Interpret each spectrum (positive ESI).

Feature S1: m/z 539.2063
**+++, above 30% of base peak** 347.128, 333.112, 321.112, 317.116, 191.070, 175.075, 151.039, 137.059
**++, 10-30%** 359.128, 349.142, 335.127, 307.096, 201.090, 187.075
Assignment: Tentative formulas, best first: C25H35N2O9S+ 0.13. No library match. Retention 215 s.

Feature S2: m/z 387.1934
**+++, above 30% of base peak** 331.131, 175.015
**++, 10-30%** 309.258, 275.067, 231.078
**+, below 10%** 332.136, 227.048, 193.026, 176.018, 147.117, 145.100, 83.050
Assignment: Best ion formula, uncertain: C19H32O6P+. Confidence 0.66. Retention 239 s.
Possible structures for C19H31O6P [M+H]+ (probability): CC(C)(C)c1ccc(OP2(=O)OCC(CO)(CO)CO2)c(C(C)(C)C)c1 (in silico) 0.18 | something else 0.82
Peaks: m/z 83.050 C5H7O+ | m/z 145.100 C11H13+ | m/z 147.117 C11H15+ | m/z 175.015 C6H8O4P+ | m/z 193.026 C6H10O5P+ | m/z 231.078 C10H16O4P+ | m/z 275.067 C11H16O6P+ | m/z 331.131 C15H24O6P+ (C4H8 lost)

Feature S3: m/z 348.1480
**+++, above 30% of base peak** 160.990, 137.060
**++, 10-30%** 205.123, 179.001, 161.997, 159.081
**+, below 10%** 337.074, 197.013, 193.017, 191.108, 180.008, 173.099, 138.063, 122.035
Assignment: Likely calcium adduct ion: CaC17H26NO4+. Confidence 0.52. Retention 249 s.

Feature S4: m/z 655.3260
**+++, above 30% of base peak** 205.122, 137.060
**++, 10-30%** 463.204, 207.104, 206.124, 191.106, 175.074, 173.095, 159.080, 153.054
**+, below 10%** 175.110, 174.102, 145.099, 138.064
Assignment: Best ion formula, uncertain: C40H47O8+. Confidence 0.58. Retention 353 s.
Possible structures for C40H46O8 [M+H]+ (probability): CCCc1cc(OC)c2c(c1)C(C)C(c1cc(OC)c(O)c(-c3cc(C4Oc5c(OC)cc(CCC)cc5C4C)cc(OC)c3O)c1)O2 0.18 | Argenteane, COc1cc(CC(C)C(C)Cc2ccc3c(c2)OCO3)cc(-c2cc(CC(C)C(C)Cc3ccc4c(c3)OCO4)cc(OC)c2O)c1O 0.06 | something else 0.76
Peaks: m/z 137.060 C8H9O2+ | m/z 153.054 C8H9O3+ | m/z 159.080 C11H11O+ | m/z 173.095 C12H13O+ | m/z 175.074 C11H11O2+ | m/z 191.106 C12H15O2+ | m/z 205.122 C13H17O2+

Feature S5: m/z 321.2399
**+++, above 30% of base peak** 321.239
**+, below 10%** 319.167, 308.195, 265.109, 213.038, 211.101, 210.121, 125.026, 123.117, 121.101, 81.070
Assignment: Best ion formula, uncertain: C18H34NaO3+. A better scan would help confirm this. Retention 344 s.

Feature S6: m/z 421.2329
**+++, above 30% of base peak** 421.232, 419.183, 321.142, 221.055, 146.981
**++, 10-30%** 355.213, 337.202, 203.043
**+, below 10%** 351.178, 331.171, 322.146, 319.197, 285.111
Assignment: Ion C18H39NaO7P+, likely [M+Na]+ of C18H39O7P; structure open. Class: Organic phosphoric acids and derivatives. Confidence 0.93. Retention 306 s.
Possible structures for C18H39O7P [M+Na]+ (probability): Tri(butoxyethyl)phosphate, CCCCOCCOP(=O)(OCCOCCCC)OCCOCCCC 0.16 | something else 0.84
Peaks: m/z 146.981 C2H5NaO4P+ | m/z 203.043 C6H13NaO4P+ | m/z 221.055 C6H15NaO5P+ | m/z 321.142 C12H27NaO6P+ | m/z 421.232 C18H39NaO7P+ precursor

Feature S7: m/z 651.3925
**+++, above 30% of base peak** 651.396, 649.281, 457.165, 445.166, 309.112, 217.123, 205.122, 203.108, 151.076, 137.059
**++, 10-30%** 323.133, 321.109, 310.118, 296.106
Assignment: Low-mass fragments fit 151.076 C9H11O2+. No formula scored well. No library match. Retention 235 s.

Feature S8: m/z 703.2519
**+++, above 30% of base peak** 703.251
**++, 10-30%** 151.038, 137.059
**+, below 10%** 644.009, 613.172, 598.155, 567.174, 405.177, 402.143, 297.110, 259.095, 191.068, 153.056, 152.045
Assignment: Best ion formula, uncertain: C40H40NaO10+. Retention 226 s.

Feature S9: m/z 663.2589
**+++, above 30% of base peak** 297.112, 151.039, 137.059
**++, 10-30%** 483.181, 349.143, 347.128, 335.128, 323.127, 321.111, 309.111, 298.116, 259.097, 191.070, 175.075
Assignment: Best ion formula, uncertain: C40H39O9+. Confidence 0.59. Retention 215 s.
Peaks: m/z 137.059 C8H9O2+ | m/z 151.039 C8H7O3+ | m/z 175.075 C11H11O2+ | m/z 191.070 C11H11O3+ | m/z 259.097 C15H15O4+ | m/z 297.112 C18H17O4+ | m/z 309.111 C19H17O4+ | m/z 321.111 C20H17O4+ | m/z 323.127 C20H19O4+ | m/z 335.128 C21H19O4+ | m/z 347.128 C22H19O4+ | m/z 349.143 C22H21O4+ | m/z 483.181 C30H27O6+

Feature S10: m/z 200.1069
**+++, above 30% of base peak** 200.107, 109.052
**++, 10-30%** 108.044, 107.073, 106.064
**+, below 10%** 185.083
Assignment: [M+H]+ of C13H13NO; a weak lead is 3-(4-methylanilino)phenol, Cc1ccc(Nc2cccc(O)c2)cc1 or something close to it. Confidence 0.50. Retention 212 s.
Peaks: m/z 106.064 C7H8N+ (C6H6O lost) | m/z 107.073 C7H9N+• | m/z 108.044 C6H6NO+ (C7H8 lost) | m/z 109.052 C6H7NO+• | m/z 200.107 C13H14NO+ precursor

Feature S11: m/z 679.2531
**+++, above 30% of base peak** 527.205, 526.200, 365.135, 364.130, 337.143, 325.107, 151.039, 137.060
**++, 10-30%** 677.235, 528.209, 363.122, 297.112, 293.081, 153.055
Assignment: Low-mass fragments fit 153.055 C8H9O3+. Tentative formulas, best first: C28H43N2O17+ 0.08. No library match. Retention 247 s.

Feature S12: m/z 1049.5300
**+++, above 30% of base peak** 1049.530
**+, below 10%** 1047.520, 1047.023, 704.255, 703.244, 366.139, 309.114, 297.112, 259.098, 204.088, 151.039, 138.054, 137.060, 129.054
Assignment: Ion C52H82NaO20+, likely [M+Na]+ of C52H82O20; structure open. Another ion of the same compound would help confirm this. Confidence 0.89. Retention 223 s.
Peaks: m/z 129.054 C6H9O3+ | m/z 137.060 C8H9O2+ | m/z 151.039 C8H7O3+ | m/z 297.112 C18H17O4+ | m/z 309.114 C10H22NaO9+ | m/z 1049.530 C52H82NaO20+ precursor

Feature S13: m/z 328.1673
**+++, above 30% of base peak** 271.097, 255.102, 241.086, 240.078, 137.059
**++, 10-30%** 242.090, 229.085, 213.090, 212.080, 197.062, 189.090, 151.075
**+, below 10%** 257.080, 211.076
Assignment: Likely calcium adduct ion: CaC14H28N2O4+. Confidence 0.60. Retention 251 s.

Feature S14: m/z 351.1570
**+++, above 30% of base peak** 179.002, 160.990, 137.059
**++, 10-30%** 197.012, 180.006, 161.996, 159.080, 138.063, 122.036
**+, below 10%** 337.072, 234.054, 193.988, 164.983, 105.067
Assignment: Ion C20H24NaO4+, likely [M+Na]+ of C20H24O4; structure open. Retention 249 s.

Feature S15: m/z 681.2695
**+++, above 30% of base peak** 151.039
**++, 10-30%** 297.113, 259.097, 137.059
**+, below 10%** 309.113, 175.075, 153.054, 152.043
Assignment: [M+H]+ of C40H40O10; best candidate, uncertain: Ramonanin B, (rel)-, C=C1C(c2ccc(O)c(OC)c2)OC(c2ccc(O)c(OC)c2)C12CCC1=C(C2)C(c2ccc(O)c(OC)c2)OC1c1ccc(O)c(OC)c1. Confidence 0.68. Retention 219 s.
Possible structures for C40H40O10 [M+H]+ (probability): Ramonanin B, (rel)-, C=C1C(c2ccc(O)c(OC)c2)OC(c2ccc(O)c(OC)c2)C12CCC1=C(C2)C(c2ccc(O)c(OC)c2)OC1c1ccc(O)c(OC)c1 0.68 | something else 0.32
Peaks: m/z 137.059 C8H9O2+ | m/z 151.039 C8H7O3+ | m/z 153.054 C8H9O3+ | m/z 175.075 C11H11O2+ | m/z 259.097 C15H15O4+ | m/z 297.113 C18H17O4+ | m/z 309.113 C19H17O4+

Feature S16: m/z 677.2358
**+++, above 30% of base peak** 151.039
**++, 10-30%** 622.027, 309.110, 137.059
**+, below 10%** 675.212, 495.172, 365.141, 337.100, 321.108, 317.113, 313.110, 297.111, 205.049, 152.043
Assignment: Best ion formula, uncertain: C40H37O10+. Another ion of the same compound would help confirm this. Confidence 0.61. Retention 211 s.
Peaks: m/z 137.059 C8H9O2+ | m/z 151.039 C8H7O3+ | m/z 205.049 C11H9O4+ | m/z 297.111 C18H17O4+ | m/z 495.172 C38H23O+

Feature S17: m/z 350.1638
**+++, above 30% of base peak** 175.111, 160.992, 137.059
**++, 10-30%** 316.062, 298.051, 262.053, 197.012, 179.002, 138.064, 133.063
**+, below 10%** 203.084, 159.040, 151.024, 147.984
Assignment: No formula scored well. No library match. Retention 261 s.

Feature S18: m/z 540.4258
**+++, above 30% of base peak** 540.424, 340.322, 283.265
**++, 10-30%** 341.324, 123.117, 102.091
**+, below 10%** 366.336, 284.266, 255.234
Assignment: Ion C31H58NO6+, likely [M+H]+ of C31H57NO6; structure open. Confidence 0.81. Retention 367 s.
Possible structures for C31H57NO6 [M+H]+ (probability): CCCCCCCCCCCCCCCC(=O)OCCN1C(C)(C)CC(OC(=O)CCC(=O)O)CC1(C)C (in silico) 0.23 | something else 0.77
Peaks: m/z 102.091 C5H12NO+ | m/z 123.117 C9H15+ | m/z 340.322 C21H42NO2+ | m/z 366.336 C23H44NO2+ | m/z 540.424 C31H58NO6+ precursor

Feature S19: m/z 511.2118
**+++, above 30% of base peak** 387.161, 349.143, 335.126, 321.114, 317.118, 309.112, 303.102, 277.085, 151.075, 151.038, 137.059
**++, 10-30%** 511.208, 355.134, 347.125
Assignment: Likely calcium adduct ion: CaC18H39N4O8S+. Confidence 0.65. Retention 227 s.

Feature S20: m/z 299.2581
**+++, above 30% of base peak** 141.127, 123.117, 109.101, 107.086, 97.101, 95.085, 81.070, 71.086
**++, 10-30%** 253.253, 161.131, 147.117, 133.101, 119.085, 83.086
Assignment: [M+H]+ of C18H34O3; best candidate, uncertain: 10-Oxooctadecanoic acid, CCCCCCCCC(=O)CCCCCCCCC(=O)O. Class: Fatty Acyls. Confidence 0.65. Retention 345 s.
Possible structures for C18H34O3 [M+H]+ (probability): 10-Oxooctadecanoic acid, CCCCCCCCC(=O)CCCCCCCCC(=O)O 0.65 | something else 0.35
Peaks: m/z 71.086 C5H11+ | m/z 81.070 C6H9+ | m/z 83.086 C6H11+ | m/z 95.085 C7H11+ | m/z 97.101 C7H13+ | m/z 107.086 C8H11+ | m/z 109.101 C8H13+ | m/z 119.085 C9H11+ | m/z 123.117 C9H15+ | m/z 133.101 C10H13+ | m/z 141.127 C9H17O+ | m/z 147.117 C11H15+ | m/z 161.131 C12H17+ | m/z 253.253 C17H33O+ (CH2O2 lost)

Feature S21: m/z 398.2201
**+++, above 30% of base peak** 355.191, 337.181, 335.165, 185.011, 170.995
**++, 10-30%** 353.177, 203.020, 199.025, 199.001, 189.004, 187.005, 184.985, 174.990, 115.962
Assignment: Likely iron adduct ion: FeC17H39N2O3Na+. Confidence 0.70. Retention 336 s.

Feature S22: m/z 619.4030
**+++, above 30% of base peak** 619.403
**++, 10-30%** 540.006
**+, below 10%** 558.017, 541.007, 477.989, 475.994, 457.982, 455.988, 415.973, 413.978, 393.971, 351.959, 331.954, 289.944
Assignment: Best ion formula, uncertain: C30H60NaO11+. Retention 319 s.

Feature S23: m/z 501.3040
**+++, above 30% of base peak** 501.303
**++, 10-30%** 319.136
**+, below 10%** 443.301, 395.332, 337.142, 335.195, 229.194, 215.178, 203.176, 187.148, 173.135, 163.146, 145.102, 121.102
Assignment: [M+Na]+ of C24H46O9; a weak lead is CCCCCCCCCCCC(=O)OCCOCCOCCOCCOCCOCC(=O)O or something close to it. A better scan would help confirm this. Confidence 0.57. Retention 323 s.
Possible structures for C24H46O9 [M+Na]+ (probability): CCCCCCCCCCCC(=O)OCCOCCOCCOCCOCCOCC(=O)O 0.57 | something else 0.43
Peaks: m/z 121.102 C9H13+ | m/z 145.102 C11H13+ | m/z 187.148 C14H19+ | m/z 215.178 C16H23+ | m/z 229.194 C17H25+ | m/z 319.136 C12H24NaO8+ | m/z 443.301 C24H43O7+ (H3NaO2 lost) | m/z 501.303 C24H46NaO9+ precursor

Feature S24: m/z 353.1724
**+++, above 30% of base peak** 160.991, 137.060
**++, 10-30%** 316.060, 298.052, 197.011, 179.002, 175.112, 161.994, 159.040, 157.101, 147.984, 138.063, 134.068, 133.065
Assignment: [M+Na]+ of C20H26O4; a weak lead is dihydroguaiaretic acid, COc1cc(CC(C)C(C)Cc2ccc(O)c(OC)c2)ccc1O or something close to it. Much of the strong signal is not assigned to this ion. Retention 260 s.

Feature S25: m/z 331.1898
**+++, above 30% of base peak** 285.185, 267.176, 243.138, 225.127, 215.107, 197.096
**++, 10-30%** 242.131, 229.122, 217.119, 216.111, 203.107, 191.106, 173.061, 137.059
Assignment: [M+H]+ of C20H26O4; a weak lead is Carnosol, CC(C)c1cc2c(c(O)c1O)C13CCCC(C)(C)C1CC2OC3=O or something close to it. Class: Prenol lipids. Confidence 0.56. Retention 265 s.
Possible structures for C20H26O4 [M+H]+ (probability): Carnosol, CC(C)c1cc2c(c(O)c1O)C13CCCC(C)(C)C1CC2OC3=O 0.50 | CC(C)c1cc(O)c2c(c1O)C1CC3C(C)(C)CCCC23C(=O)O1 0.06 | CC(C)c1cc2c(c(O)c1O)C1C3CCC(C)(C)C1CC2OC3=O 0.05 | CC(C)c1cc2c(c(O)c1O)C1(C(=O)O)CCCC3(C)CC31CC2 0.04 | something else 0.35
Peaks: m/z 137.059 C8H9O2+ | m/z 191.106 C12H15O2+ | m/z 197.096 C14H13O+ | m/z 203.107 C13H15O2+ | m/z 215.107 C14H15O2+ | m/z 225.127 C16H17O+ | m/z 229.122 C15H17O2+ | m/z 242.131 C16H18O2+• | m/z 243.138 C16H19O2+ (C4H8O2 lost) | m/z 285.185 C19H25O2+ (CH2O2 lost)

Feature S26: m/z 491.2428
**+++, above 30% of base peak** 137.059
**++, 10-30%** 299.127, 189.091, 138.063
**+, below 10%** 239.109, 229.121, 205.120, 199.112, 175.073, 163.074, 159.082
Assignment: Best ion formula, uncertain: C30H35O6+. Confidence 0.81. Retention 312 s.
Peaks: m/z 137.059 C8H9O2+ | m/z 189.091 C12H13O2+ | m/z 199.112 C14H15O+ | m/z 229.121 C15H17O2+ | m/z 299.127 C18H19O4+

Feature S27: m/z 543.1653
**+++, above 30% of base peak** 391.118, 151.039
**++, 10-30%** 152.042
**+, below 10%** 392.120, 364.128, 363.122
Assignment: Best ion formula, uncertain: C31H27O9+. Confidence 0.53. Retention 241 s.
Peaks: m/z 151.039 C8H7O3+ | m/z 363.122 C22H19O5+ | m/z 391.118 C23H19O6+

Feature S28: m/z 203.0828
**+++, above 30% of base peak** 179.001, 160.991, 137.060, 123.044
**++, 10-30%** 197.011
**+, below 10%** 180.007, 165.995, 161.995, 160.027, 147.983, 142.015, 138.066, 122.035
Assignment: Low-mass fragments fit 123.044 C7H7O2+. No formula scored well. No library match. Retention 260 s.

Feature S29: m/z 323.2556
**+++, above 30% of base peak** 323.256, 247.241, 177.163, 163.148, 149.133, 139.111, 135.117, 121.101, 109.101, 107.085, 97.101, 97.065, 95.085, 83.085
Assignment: Best ion formula, uncertain: C18H36NaO3+. Confidence 0.75. Retention 332 s.
Possible structures for C18H36O3 [M+Na]+ (probability): 18-hydroxyoctadecanoic acid, O=C(O)CCCCCCCCCCCCCCCCCO 0.24 | 10(S)-Hydroxyoctadecanoic acid, CCCCCCCCC(O)CCCCCCCCC(=O)O 0.11 | 9-hydroxy-octadecanoate, CCCCCCCCCC(O)CCCCCCCC(=O)O 0.04 | 11-Hydroxystearic acid, CCCCCCCC(O)CCCCCCCCCC(=O)O 0.04 | something else 0.57
Peaks: m/z 83.085 C6H11+ | m/z 95.085 C7H11+ | m/z 97.065 C6H9O+ | m/z 97.101 C7H13+ | m/z 107.085 C8H11+ | m/z 109.101 C8H13+ | m/z 121.101 C9H13+ | m/z 135.117 C10H15+ | m/z 139.111 C9H15O+ | m/z 149.133 C11H17+ | m/z 163.148 C12H19+ | m/z 177.163 C13H21+ | m/z 247.241 C18H31+ (H5NaO3 lost) | m/z 323.256 C18H36NaO3+ precursor
